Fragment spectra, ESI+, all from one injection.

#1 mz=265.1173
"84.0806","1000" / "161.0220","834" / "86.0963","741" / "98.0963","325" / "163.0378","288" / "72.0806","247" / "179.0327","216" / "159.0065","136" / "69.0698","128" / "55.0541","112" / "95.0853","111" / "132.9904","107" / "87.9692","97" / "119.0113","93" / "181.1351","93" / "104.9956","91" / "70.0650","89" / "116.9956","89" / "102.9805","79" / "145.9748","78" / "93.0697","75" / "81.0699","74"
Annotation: Low-mass fragments fit 98.0963 C6H12N+, 95.0853 C7H11+, 93.0697 C7H9+, 86.0963 C5H12N+, 84.0806 C5H10N+, 81.0699 C6H9+, 72.0806 C4H10N+, 70.0650 C4H8N+, 69.0698 C5H9+, 55.0541 C4H7+. Commonly read as 86.0963 (leucine or isoleucine immonium), 84.0806 (lysine or pipecolate immonium), though other structures fit. RT 0.7 min.

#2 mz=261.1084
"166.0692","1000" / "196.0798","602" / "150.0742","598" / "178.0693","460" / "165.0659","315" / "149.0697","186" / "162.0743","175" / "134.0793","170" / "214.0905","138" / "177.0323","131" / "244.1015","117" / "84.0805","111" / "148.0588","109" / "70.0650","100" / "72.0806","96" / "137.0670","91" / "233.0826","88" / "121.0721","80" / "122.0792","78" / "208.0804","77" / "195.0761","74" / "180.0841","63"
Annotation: Low-mass fragments fit 84.0805 C5H10N+, 72.0806 C4H10N+, 70.0650 C4H8N+. RT 0.7 min.

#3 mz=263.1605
"72.0806","1000" = C4H10N+ / "84.0806","106" = C5H10N+ / "246.1346","106" = C11H20NO5+ (loss of NH3) / "165.0658","62" = C8H9N2O2+ (loss of C3H14O3) / "70.0650","58" = C4H8N+ / "114.0913","57" = C6H12NO+ / "177.0320","54" / "174.0763","51" = C7H12NO4+ (loss of C4H11NO) / "131.9742","48" / "167.0711","45" = C9H11O3+ (loss of C2H12N2O2) / "263.1617","42" = precursor / "88.0755","38" / "149.0706","30" / "197.0821","30" / "156.1021","27" / "192.0870","26" / "177.0658","23" / "103.9793","23" / "195.0768","20" / "151.0767","19" / "166.0694","18" / "179.0710","17"
Annotation: Ion C11H23N2O5+, likely [M+H]+ of C11H22N2O5; structure open. RT 0.7 min.

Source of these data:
Species: Burkholderia
MS platform: Orbitrap ID-X
Medium: M20
Extract: methanol pellet extraction
Method: Orbitrap ID-X LC-MS/MS
Data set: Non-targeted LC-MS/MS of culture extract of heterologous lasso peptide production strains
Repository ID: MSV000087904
